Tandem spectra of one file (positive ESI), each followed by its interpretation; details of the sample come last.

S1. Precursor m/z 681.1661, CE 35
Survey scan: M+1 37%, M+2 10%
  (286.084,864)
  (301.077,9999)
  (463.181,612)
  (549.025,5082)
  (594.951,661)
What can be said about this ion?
Best ion formula, uncertain: C30H33O18+. tR 48.7 min.
Annotated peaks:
m/z 301.077 C9H17O11+
Chance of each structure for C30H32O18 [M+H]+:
Chrysoeriol 7-O-(6''-malonyl-apiosyl-glucoside), COc1cc(-c2cc(=O)c3c(O)cc(OC4OC(COC(=O)CC(=O)O)C(O)C(O)C4OC4OCC(O)(CO)C4O)cc3o2)ccc1O (0.22)
COC(=O)C1OC(OC2C(Oc3cc(O)c4c(=O)cc(-c5ccc(OC)c(O)c5)oc4c3)OC(C(=O)OC)C(O)C2O)C(O)C(O)C1O (0.04)
something else (0.74)

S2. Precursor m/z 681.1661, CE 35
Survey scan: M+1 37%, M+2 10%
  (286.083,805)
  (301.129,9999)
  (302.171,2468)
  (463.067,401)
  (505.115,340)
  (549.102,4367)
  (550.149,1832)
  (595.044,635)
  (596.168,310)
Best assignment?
Best ion formula, uncertain: C30H33O18+. This scan alone may not settle the call. tR 48.7 min.
Annotated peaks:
m/z 301.129 C14H21O7+
m/z 549.102 C28H21O12+ (C2H12O6 lost)
m/z 550.149 C29H26O11+•
Chance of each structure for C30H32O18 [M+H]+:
Chrysoeriol 7-O-(6''-malonyl-apiosyl-glucoside), COc1cc(-c2cc(=O)c3c(O)cc(OC4OC(COC(=O)CC(=O)O)C(O)C(O)C4OC4OCC(O)(CO)C4O)cc3o2)ccc1O (0.11)
COC(=O)C1OC(OC2C(Oc3cc(O)c4c(=O)cc(-c5ccc(OC)c(O)c5)oc4c3)OC(C(=O)OC)C(O)C2O)C(O)C(O)C1O (0.03)
something else (0.86)

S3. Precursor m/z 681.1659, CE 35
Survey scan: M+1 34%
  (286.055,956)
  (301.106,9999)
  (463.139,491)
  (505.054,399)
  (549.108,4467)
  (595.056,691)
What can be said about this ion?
Best ion formula, uncertain: C30H33O18+. This scan alone may not settle the call. tR 48.8 min.
Annotated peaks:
m/z 301.106 C17H17O5+
m/z 463.139 C26H23O8+
m/z 549.108 C21H25O17+ (C9H8O lost)
m/z 595.056 C24H19O18+ (C6H14 lost)
Chance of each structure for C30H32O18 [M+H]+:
Chrysoeriol 7-O-(6''-malonyl-apiosyl-glucoside), COc1cc(-c2cc(=O)c3c(O)cc(OC4OC(COC(=O)CC(=O)O)C(O)C(O)C4OC4OCC(O)(CO)C4O)cc3o2)ccc1O (0.11)
COC(=O)C1OC(OC2C(Oc3cc(O)c4c(=O)cc(-c5ccc(OC)c(O)c5)oc4c3)OC(C(=O)OC)C(O)C2O)C(O)C(O)C1O (0.03)
something else (0.86)

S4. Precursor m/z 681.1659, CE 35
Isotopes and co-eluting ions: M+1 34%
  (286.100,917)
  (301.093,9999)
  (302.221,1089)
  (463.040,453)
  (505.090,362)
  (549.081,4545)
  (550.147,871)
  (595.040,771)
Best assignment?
Best ion formula, uncertain: C30H33O18+. This scan alone may not settle the call. tR 48.8 min.
Annotated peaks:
m/z 301.093 C13H17O8+
Chance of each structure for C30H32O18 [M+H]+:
Chrysoeriol 7-O-(6''-malonyl-apiosyl-glucoside), COc1cc(-c2cc(=O)c3c(O)cc(OC4OC(COC(=O)CC(=O)O)C(O)C(O)C4OC4OCC(O)(CO)C4O)cc3o2)ccc1O (0.11)
COC(=O)C1OC(OC2C(Oc3cc(O)c4c(=O)cc(-c5ccc(OC)c(O)c5)oc4c3)OC(C(=O)OC)C(O)C2O)C(O)C(O)C1O (0.03)
something else (0.86)

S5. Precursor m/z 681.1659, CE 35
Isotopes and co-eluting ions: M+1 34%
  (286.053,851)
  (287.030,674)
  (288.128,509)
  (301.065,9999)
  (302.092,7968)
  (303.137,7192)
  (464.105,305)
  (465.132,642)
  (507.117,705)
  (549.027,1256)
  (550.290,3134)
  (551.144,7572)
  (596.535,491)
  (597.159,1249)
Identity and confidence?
Best ion formula, uncertain: C30H33O18+. tR 48.8 min.

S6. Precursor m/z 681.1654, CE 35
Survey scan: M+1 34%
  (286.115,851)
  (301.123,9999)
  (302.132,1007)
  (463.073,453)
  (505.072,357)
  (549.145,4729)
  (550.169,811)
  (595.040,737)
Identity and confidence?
Best ion formula, uncertain: C30H33O18+. This scan alone may not settle the call. tR 48.8 min.
Annotated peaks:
m/z 301.123 C21H17O2+
m/z 463.073 C17H19O15+
m/z 549.145 C22H29O16+ (C8H4O2 lost)
Chance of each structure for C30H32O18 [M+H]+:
Chrysoeriol 7-O-(6''-malonyl-apiosyl-glucoside), COc1cc(-c2cc(=O)c3c(O)cc(OC4OC(COC(=O)CC(=O)O)C(O)C(O)C4OC4OCC(O)(CO)C4O)cc3o2)ccc1O (0.11)
COC(=O)C1OC(OC2C(Oc3cc(O)c4c(=O)cc(-c5ccc(OC)c(O)c5)oc4c3)OC(C(=O)OC)C(O)C2O)C(O)C(O)C1O (0.03)
something else (0.86)

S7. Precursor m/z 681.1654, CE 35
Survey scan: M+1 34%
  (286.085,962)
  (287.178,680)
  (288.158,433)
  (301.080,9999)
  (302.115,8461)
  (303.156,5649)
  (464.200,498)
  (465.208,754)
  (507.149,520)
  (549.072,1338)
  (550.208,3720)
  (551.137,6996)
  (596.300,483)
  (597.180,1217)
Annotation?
Best ion formula, uncertain: C30H33O18+. This scan alone may not settle the call. tR 48.8 min.

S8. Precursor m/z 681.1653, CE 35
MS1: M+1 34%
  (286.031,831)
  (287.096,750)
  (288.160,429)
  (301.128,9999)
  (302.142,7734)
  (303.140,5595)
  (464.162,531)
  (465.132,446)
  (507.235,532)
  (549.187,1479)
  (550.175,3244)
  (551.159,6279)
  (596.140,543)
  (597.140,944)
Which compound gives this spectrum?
Best ion formula, uncertain: C30H33O18+. This scan alone may not settle the call. tR 48.9 min.

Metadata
Listed for the study as a whole: Petroselinum crispum, blank sample
Instrument: LTQ-FT (Thermo Fisher Scientific)
Sample: organism: Petroselinum crispum; treatment: greenhouse grown; tissue: shoot; cultivar: Paramount
Study: LC-MS analysis of parsley
